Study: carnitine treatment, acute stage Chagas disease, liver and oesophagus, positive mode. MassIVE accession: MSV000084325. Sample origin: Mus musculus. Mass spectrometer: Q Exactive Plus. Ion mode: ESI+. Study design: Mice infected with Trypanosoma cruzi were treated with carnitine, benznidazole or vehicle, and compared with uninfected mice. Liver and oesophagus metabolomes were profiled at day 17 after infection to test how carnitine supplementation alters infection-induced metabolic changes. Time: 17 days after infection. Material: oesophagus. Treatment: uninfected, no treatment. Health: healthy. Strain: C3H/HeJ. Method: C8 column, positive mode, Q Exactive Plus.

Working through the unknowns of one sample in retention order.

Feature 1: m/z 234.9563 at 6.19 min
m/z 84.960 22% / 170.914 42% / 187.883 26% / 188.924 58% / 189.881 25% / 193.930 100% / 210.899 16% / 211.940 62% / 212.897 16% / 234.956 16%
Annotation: Likely inorganic or metal-containing ion. (p = 0.80)

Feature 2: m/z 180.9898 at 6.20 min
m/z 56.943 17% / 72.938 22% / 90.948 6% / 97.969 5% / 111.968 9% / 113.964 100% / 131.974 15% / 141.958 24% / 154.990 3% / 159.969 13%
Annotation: Likely inorganic or metal-containing ion. (p = 0.80)

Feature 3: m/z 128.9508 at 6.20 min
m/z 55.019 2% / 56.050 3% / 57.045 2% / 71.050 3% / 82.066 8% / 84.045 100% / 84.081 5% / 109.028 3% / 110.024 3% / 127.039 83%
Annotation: No formula scored well. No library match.

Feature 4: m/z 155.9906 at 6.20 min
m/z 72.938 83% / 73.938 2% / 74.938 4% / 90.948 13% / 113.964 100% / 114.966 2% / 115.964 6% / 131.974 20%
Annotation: Likely inorganic or metal-containing ion. (p = 0.80)

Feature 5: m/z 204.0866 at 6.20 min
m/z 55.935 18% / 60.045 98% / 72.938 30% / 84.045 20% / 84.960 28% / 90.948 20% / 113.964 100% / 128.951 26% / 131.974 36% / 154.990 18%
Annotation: Composition C8H14NO5+; not identified further. This scan alone may not settle the call. Some main peaks are unassigned, so the spectrum may be mixed.

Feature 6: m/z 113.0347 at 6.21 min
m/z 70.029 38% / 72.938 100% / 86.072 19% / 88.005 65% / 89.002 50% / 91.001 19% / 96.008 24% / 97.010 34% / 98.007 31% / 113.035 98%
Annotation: Composition C4H5N2O2+; not identified further. Some main peaks are unassigned, so the spectrum may be mixed.

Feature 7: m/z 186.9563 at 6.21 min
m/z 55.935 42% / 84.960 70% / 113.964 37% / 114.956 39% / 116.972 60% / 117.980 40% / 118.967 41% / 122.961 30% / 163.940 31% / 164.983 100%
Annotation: Likely inorganic or metal-containing ion. (p = 0.80)

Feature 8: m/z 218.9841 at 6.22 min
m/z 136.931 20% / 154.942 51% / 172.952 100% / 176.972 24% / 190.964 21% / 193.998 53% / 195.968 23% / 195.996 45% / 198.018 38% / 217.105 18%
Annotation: Likely inorganic or metal-containing ion. This scan alone may not settle the call. (p = 0.78)

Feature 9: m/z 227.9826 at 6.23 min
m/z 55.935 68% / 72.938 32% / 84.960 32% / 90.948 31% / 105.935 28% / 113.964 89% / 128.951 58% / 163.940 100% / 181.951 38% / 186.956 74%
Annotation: Likely inorganic or metal-containing ion. (p = 0.80)

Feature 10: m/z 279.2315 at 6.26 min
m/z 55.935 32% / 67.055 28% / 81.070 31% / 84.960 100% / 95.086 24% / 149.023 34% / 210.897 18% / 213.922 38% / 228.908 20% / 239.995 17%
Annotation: Ion formula probably C18H31O2+. Some main peaks are unassigned, so the spectrum may be mixed.

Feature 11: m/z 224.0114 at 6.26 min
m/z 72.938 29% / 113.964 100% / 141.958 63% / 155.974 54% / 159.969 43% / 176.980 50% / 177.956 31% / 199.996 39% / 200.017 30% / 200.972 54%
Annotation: Likely inorganic or metal-containing ion. (p = 0.80)

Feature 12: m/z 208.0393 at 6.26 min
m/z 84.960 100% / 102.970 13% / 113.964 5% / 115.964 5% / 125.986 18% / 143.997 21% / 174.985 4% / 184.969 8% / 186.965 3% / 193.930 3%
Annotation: Likely calcium adduct ion: CaC7H10N3O2+. (p = 0.80)

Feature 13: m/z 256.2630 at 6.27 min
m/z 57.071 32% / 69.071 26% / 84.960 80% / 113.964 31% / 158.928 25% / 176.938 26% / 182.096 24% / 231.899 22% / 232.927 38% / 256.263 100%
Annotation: Small ions: 69.071 C5H9+, 57.071 C4H9+. No formula scored well. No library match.

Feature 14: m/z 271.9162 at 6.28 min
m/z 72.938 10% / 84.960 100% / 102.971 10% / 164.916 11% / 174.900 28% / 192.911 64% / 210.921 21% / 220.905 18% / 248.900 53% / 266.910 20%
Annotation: Likely inorganic or metal-containing ion. (p = 0.80)

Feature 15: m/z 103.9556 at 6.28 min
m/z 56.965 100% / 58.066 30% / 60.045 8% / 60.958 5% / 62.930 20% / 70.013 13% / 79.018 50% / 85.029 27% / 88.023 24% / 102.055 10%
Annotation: No formula scored well. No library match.

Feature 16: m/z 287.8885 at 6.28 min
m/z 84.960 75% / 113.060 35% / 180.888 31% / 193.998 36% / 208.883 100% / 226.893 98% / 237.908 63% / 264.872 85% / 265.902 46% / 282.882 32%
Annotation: Likely inorganic or metal-containing ion. (p = 0.80)

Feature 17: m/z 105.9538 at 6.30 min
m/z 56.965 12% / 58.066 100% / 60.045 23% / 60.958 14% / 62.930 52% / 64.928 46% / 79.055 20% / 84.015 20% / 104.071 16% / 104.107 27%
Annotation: No formula scored well. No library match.

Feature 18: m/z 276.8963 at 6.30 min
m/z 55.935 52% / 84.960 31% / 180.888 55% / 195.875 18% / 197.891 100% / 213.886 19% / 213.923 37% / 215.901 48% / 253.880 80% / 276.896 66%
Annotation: Likely inorganic or metal-containing ion. (p = 0.80)

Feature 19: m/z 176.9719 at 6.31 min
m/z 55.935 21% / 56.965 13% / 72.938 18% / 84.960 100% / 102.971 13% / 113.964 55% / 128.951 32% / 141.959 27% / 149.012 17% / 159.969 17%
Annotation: Likely inorganic or metal-containing ion. (p = 0.80)

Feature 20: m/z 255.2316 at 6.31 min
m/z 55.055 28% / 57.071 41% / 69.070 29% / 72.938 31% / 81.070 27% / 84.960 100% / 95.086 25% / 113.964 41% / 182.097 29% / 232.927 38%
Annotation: Small ions: 95.086 C7H11+, 81.070 C6H9+, 69.070 C5H9+, 57.071 C4H9+, 55.055 C4H7+. No formula scored well. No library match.

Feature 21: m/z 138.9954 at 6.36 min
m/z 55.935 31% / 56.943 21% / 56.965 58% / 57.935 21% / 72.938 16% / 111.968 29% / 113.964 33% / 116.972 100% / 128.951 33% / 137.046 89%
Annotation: Likely inorganic or metal-containing ion. This scan alone may not settle the call. (p = 0.78)

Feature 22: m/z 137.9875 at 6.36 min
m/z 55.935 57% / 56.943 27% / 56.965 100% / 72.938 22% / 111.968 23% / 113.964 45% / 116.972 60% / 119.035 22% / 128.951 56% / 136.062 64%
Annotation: Likely inorganic or metal-containing ion. This scan alone may not settle the call. (p = 0.78)

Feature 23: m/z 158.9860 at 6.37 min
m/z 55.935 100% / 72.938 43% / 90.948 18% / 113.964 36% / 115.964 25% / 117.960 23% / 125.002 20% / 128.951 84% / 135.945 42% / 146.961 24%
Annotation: Likely inorganic or metal-containing ion. (p = 0.80)

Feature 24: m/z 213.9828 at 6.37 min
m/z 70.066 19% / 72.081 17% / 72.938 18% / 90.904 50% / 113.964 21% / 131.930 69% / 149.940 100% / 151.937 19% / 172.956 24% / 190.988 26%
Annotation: Likely inorganic or metal-containing ion. This scan alone may not settle the call. (p = 0.78)

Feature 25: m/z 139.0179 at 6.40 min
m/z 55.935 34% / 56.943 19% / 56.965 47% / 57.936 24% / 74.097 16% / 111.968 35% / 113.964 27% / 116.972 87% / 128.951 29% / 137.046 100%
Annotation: Likely inorganic or metal-containing ion. This scan alone may not settle the call. (p = 0.78)

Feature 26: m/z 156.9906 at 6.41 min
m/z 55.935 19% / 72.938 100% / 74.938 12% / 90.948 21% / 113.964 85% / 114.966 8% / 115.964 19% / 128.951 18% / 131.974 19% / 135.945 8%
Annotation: Likely inorganic or metal-containing ion. (p = 0.80)

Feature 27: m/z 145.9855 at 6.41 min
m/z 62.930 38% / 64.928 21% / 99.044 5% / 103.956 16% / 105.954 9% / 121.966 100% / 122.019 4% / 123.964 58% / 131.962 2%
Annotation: Likely inorganic or metal-containing ion. (p = 0.80)

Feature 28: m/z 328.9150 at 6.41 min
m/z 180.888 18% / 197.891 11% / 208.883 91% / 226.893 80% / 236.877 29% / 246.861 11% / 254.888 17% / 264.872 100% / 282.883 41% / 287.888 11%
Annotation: Likely inorganic or metal-containing ion. (p = 0.80)

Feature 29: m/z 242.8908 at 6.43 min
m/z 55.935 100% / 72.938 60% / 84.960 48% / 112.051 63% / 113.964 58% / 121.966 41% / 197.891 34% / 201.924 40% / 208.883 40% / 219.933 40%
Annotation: Likely inorganic or metal-containing ion. (p = 0.80)

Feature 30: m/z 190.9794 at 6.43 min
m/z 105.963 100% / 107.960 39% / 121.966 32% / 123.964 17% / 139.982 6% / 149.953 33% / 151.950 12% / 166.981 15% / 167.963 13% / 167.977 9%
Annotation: Likely inorganic or metal-containing ion. (p = 0.80)

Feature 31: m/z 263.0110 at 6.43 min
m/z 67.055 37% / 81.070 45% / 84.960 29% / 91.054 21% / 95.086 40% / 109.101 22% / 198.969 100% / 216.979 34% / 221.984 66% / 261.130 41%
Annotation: Likely iron adduct ion: FeC10H11N2O3+. (p = 0.66)

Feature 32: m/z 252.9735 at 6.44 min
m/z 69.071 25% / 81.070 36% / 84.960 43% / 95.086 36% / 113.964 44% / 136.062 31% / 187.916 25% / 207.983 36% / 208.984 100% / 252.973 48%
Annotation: Likely inorganic or metal-containing ion. (p = 0.65)

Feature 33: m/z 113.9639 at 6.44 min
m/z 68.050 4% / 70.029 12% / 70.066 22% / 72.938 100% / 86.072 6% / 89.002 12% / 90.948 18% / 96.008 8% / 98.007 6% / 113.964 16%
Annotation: Likely iron adduct ion: FeC2H4NO+. This scan alone may not settle the call. (p = 0.95)

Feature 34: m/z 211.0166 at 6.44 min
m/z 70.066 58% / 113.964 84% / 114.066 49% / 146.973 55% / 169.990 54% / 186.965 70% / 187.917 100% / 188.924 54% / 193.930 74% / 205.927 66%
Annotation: No formula scored well. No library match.
